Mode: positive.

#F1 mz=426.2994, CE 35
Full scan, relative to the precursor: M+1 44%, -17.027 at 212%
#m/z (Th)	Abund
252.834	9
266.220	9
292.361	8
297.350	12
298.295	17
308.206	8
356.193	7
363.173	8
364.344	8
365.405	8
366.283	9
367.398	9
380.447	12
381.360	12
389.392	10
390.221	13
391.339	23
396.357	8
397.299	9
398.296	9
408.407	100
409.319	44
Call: Tentative composition C27H40NO3+. Another ion of the same compound would help confirm this. Much of the strong signal is not assigned to this ion. Eluted at 100.7 min.

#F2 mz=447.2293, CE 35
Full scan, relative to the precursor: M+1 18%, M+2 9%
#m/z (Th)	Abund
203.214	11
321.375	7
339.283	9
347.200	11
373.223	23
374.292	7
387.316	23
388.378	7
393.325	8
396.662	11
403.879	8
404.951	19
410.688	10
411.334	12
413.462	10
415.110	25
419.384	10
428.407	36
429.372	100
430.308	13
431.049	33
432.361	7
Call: Tentative composition C27H36KO3+. Another ion of the same compound would help confirm this. Much of the strong signal is not assigned to this ion. Eluted at 100.8 min.

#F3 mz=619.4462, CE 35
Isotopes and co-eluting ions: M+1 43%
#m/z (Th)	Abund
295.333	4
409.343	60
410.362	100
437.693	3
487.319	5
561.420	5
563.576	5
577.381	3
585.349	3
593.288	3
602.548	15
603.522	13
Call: Ranked ion formulas (unconfirmed): C39H59N2O4+ 0.14. Eluted at 100.5 min.

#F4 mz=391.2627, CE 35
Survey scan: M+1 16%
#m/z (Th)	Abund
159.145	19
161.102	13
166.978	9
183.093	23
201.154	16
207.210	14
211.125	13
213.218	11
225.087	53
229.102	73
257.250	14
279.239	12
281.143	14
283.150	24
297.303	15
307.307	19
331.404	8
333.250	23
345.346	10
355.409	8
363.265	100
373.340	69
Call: Tentative composition C27H35O2+. Another ion of the same compound would help confirm this. Much of the strong signal is not assigned to this ion. Eluted at 100.7 min.

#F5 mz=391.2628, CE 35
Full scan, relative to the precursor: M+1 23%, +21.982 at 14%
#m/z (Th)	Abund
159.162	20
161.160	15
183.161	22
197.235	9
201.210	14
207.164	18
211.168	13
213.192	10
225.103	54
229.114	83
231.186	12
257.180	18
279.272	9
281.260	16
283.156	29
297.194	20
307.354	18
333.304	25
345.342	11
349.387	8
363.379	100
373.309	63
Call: Tentative composition C27H35O2+. Another ion of the same compound would help confirm this. Much of the strong signal is not assigned to this ion. Eluted at 100.8 min.

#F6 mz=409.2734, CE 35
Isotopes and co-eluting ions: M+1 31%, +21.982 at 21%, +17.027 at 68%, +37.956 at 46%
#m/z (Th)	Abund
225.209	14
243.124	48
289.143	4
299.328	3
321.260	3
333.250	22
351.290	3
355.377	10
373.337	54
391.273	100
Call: Tentative composition C27H37O3+. A better scan would help confirm this. Much of the strong signal is not assigned to this ion. Eluted at 100.8 min.

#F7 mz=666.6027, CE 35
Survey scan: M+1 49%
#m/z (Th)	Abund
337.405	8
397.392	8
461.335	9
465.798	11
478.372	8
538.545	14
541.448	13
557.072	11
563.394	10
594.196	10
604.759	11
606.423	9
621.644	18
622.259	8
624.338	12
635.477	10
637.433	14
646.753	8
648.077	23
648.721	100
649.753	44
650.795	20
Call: Tentative composition C41H80NO5+. A better scan would help confirm this. Much of the strong signal is not assigned to this ion. Eluted at 100.2 min.

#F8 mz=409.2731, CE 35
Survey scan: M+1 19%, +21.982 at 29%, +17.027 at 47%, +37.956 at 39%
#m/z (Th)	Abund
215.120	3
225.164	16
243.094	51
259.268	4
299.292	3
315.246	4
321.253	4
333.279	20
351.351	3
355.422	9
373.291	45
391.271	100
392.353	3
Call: Tentative composition C27H37O3+. A better scan would help confirm this. Much of the strong signal is not assigned to this ion. Eluted at 100.7 min.

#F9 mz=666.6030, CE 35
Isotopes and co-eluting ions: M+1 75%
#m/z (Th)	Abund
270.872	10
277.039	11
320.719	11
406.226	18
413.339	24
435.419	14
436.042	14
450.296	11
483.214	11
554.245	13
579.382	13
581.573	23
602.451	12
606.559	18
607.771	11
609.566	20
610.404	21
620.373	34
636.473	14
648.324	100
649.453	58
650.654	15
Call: Tentative composition C41H80NO5+. A better scan would help confirm this. Much of the strong signal is not assigned to this ion. Eluted at 100.2 min.

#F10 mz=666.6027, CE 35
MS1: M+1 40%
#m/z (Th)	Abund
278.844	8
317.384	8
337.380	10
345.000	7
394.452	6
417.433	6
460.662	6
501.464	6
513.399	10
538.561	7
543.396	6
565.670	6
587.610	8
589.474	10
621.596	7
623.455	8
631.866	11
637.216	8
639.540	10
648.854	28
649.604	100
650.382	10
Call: Tentative composition C41H80NO5+. A better scan would help confirm this. Eluted at 99.9 min.

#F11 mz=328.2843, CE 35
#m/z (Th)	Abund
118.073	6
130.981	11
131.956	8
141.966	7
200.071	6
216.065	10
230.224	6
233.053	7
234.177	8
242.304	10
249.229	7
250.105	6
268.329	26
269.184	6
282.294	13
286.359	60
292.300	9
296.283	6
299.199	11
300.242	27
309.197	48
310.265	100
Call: Tentative composition C19H38NO3+. Much of the strong signal is not assigned to this ion. The spectrum may be mixed. Eluted at 100.1 min.

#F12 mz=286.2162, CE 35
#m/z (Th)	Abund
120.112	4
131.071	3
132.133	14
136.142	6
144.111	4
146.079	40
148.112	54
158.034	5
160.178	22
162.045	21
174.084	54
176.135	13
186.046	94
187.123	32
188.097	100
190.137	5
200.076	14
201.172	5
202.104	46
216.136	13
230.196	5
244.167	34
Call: Tentative composition C19H28NO+. A better scan would help confirm this. Much of the strong signal is not assigned to this ion. Eluted at 100.7 min.

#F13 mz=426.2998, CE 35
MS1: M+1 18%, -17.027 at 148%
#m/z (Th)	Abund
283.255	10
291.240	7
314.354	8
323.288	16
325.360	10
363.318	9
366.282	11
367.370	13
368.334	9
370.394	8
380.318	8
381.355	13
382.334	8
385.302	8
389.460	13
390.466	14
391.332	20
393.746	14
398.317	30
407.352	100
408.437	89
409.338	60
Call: Tentative composition C27H40NO3+. Another ion of the same compound would help confirm this. Much of the strong signal is not assigned to this ion. Eluted at 100.8 min.

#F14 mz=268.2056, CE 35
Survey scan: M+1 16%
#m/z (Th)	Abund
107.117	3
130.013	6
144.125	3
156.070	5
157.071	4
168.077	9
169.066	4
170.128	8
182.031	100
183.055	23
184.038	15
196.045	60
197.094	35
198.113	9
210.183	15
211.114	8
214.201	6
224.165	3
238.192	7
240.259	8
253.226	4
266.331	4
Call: Not annotated. Eluted at 99.8 min.

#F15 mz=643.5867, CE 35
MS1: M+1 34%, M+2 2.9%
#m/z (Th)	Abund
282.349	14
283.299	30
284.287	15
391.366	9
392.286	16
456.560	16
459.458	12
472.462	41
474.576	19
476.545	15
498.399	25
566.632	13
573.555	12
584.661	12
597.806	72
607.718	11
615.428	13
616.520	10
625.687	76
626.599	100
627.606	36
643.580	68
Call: Reads as inorganic or metal-containing ion. Eluted at 99.8 min.

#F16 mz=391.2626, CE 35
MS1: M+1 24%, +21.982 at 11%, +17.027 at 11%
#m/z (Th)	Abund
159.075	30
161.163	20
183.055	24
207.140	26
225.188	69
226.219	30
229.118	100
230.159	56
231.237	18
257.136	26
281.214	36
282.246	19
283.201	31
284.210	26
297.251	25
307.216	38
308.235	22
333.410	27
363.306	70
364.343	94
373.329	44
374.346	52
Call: Tentative composition C27H35O2+. Another ion of the same compound would help confirm this. Much of the strong signal is not assigned to this ion. Eluted at 100.8 min.

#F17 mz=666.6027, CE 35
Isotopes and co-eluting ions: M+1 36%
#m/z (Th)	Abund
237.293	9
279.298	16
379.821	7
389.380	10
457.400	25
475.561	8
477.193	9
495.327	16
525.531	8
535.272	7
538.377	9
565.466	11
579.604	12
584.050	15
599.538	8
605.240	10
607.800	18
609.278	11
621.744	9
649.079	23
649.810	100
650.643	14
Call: Tentative composition C41H80NO5+. A better scan would help confirm this. Much of the strong signal is not assigned to this ion. Eluted at 99.9 min.

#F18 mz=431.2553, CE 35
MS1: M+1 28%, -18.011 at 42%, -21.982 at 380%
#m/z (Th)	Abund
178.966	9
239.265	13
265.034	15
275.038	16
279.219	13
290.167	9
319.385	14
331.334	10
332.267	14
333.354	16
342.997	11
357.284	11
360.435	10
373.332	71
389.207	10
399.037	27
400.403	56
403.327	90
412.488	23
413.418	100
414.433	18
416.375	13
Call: Tentative composition C27H36NaO3+. Another ion of the same compound would help confirm this. Much of the strong signal is not assigned to this ion. Eluted at 100.8 min.

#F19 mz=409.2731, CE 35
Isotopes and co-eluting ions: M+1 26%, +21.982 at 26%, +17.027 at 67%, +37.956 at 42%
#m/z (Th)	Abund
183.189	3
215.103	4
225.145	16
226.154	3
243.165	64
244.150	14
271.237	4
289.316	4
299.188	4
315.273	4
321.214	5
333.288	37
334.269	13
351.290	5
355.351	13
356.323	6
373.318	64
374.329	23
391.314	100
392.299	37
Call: Tentative composition C27H37O3+. A better scan would help confirm this. Much of the strong signal is not assigned to this ion. Eluted at 100.8 min.

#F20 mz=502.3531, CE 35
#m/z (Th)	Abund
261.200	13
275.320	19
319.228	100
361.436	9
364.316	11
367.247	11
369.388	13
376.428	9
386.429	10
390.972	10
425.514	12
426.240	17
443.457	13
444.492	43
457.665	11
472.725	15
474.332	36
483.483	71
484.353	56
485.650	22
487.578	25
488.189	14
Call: Tentative composition C30H48NO5+. Much of the strong signal is not assigned to this ion. The spectrum may be mixed. Eluted at 100.5 min.

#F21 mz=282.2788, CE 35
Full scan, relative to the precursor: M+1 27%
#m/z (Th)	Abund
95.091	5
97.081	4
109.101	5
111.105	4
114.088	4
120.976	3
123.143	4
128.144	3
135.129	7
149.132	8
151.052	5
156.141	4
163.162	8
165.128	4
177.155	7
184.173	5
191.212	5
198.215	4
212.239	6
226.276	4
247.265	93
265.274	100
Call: Tentative composition C18H36NO+. Eluted at 100.1 min.

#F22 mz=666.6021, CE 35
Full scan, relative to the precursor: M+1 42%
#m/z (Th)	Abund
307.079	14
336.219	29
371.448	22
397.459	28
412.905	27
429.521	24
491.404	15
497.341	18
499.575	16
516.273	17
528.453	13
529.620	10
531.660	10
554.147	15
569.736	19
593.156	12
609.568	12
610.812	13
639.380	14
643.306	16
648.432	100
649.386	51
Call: Tentative composition C41H80NO5+. A better scan would help confirm this. Much of the strong signal is not assigned to this ion. Eluted at 99.7 min.

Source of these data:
Listed for the study as a whole: Petroselinum crispum, blank sample
Mass spectrometer: LTQ-FT (Thermo Fisher Scientific)
Sample: treatment: cultivation shelf grown; tissue: root; cultivar: Paramount; organism: Petroselinum crispum
Study: LC-MS analysis of parsley
